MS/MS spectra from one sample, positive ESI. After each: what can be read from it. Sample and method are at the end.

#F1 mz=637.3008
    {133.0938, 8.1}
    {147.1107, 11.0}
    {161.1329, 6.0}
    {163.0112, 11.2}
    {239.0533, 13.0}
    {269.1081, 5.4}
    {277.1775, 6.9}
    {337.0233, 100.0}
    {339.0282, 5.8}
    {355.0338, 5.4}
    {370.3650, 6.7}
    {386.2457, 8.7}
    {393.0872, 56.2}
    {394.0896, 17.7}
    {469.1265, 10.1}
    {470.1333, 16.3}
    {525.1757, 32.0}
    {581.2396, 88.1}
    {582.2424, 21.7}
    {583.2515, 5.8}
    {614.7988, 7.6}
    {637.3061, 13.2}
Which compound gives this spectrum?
Assigned ions: 581.2396 C29H43O8P2+, 525.1757 C25H35O8P2+, 393.0872 C15H23O8P2+, 277.1775 C17H25O3+. Tentative composition C33H51O8P2+. Estimated probability 0.58. Elutes at 6.3 min.
Ranked candidates for C33H50O8P2 [M+H]+: CC(C)(C)c1ccc(OP2(=O)OCC3(CO2)COP(=O)(Oc2ccc(C(C)(C)C)cc2C(C)(C)C)OC3)c(C(C)(C)C)c1 (0.47); none of these (0.53)

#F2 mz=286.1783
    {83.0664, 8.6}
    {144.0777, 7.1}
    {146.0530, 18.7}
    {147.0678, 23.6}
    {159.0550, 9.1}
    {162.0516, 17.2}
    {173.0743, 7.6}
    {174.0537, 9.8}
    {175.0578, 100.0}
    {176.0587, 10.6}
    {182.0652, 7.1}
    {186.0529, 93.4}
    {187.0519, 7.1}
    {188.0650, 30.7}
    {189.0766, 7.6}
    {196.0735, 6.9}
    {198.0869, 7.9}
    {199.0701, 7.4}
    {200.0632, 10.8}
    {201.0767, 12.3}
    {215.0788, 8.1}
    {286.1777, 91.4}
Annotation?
Tentative composition C18H24NO2+. This scan alone may not settle the call. Elutes at 6.2 min.

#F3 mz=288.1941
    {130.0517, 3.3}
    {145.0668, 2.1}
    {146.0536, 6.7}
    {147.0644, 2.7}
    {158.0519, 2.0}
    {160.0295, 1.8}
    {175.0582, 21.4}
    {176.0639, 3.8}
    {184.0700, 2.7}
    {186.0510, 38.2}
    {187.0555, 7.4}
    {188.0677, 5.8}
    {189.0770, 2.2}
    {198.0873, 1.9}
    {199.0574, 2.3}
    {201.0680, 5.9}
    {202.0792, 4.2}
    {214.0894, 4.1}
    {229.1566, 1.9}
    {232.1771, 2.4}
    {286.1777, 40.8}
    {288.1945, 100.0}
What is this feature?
Tentative composition C18H26NO2+. This scan alone may not settle the call. Elutes at 6.5 min.

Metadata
Source: Pseudomonas aeruginosa
MS platform: microTOF LC
Extract: ethyl acetate/methanol
Genotype: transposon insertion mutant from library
Strain: PA14
Title: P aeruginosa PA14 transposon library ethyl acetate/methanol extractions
